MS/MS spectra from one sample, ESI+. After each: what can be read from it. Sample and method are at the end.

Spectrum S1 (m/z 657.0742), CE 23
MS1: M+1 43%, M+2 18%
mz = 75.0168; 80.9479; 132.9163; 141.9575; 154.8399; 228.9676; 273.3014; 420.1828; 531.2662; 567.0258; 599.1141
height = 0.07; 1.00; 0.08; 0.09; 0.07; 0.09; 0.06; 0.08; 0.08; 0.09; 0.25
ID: Reads as inorganic or metal-containing ion. A better scan would help confirm this. Retention 2.3 min.

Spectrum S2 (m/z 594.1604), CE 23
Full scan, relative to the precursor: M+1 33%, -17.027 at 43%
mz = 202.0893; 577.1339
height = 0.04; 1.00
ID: Neutral losses: NH3 to 577.1339. Ion formula probably C30H28NO12+. Retention 2.3 min.

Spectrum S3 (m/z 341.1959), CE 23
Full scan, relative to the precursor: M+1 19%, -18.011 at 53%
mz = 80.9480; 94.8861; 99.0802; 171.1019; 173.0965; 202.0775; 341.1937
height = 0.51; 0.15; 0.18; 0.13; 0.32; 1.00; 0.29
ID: Ion formula probably C18H29O6+. Another ion of the same compound would help confirm this. Some main peaks are unassigned, so the spectrum may be mixed. Retention 2.3 min.

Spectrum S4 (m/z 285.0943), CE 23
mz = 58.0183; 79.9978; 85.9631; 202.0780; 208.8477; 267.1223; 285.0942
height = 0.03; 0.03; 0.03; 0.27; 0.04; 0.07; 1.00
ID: Tentative formulas, best first: C17H17O2S+ 0.14. The spectrum may be mixed. Retention 2.3 min.

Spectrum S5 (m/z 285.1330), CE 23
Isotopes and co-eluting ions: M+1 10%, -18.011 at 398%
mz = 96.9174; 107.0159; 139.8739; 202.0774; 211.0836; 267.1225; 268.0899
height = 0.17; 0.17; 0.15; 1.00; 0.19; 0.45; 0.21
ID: Neutral losses: H2O to 267.1225. Composition C14H21O6+; not identified further. A better scan would help confirm this. Retention 2.3 min.

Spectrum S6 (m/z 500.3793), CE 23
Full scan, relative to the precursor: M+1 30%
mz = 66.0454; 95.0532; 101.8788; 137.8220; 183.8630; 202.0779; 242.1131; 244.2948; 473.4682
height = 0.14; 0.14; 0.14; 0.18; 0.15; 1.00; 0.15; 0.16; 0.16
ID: Ion formula probably C24H54NO9+. A better scan would help confirm this. Retention 2.4 min.

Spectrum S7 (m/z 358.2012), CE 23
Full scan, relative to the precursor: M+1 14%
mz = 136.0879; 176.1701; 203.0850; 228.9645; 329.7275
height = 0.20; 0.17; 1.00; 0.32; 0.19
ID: Ion formula probably C21H28NO4+. A better scan would help confirm this. Some main peaks are unassigned, so the spectrum may be mixed. Retention 2.4 min.

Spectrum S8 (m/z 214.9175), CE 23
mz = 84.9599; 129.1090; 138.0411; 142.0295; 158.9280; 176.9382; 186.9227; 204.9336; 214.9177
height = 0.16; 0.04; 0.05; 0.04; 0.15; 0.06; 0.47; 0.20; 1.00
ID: Reads as inorganic or metal-containing ion. Retention 2.4 min.

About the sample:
Organism: Homo sapiens
Mass spectrometer: Thermo Orbitrap Exploris 240
This injection: material: cultured fibroblast cells; treatment: HCMV infection (TB40/E-GFP); time: 24 hours post infection; strain: HFF-hTERT fibroblasts; chromatography: Reversed phase; Phenomenex Kinetex C18 (100 x 2.1mm,2.6um)
Title: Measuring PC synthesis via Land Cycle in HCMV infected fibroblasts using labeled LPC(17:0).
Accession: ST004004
